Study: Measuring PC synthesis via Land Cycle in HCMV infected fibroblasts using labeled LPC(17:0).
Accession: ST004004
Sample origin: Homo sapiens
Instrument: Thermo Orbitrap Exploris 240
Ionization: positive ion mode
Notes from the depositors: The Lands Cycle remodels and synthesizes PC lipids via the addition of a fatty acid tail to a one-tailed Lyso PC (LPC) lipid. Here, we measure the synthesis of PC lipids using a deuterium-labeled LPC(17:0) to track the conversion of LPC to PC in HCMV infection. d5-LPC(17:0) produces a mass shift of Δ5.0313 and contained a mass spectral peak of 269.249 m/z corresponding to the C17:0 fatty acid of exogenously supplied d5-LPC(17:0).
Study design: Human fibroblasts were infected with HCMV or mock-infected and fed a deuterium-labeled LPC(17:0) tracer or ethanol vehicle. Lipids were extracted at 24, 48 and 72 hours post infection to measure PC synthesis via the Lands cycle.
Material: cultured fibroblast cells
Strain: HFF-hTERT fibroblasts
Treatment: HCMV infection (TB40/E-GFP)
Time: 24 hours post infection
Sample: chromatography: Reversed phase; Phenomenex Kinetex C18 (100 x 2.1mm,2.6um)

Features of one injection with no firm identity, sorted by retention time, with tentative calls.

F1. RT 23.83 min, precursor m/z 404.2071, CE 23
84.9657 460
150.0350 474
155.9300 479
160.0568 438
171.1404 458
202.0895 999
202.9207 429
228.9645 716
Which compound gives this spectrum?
Best ion formula, uncertain: C22H30NO6+. This scan alone may not settle the call. Some main peaks are unassigned, so the spectrum may be mixed.

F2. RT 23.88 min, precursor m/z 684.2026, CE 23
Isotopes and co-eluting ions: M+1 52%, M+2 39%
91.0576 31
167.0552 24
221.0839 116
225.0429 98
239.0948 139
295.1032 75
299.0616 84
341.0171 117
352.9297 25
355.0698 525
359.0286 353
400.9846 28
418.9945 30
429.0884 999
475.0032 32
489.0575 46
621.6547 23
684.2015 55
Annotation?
Reads as siloxane background ion.

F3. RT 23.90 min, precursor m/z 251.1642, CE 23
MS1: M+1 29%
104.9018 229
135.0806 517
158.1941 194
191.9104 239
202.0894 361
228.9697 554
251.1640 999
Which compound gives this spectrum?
Best ion formula, uncertain: C15H23O3+.
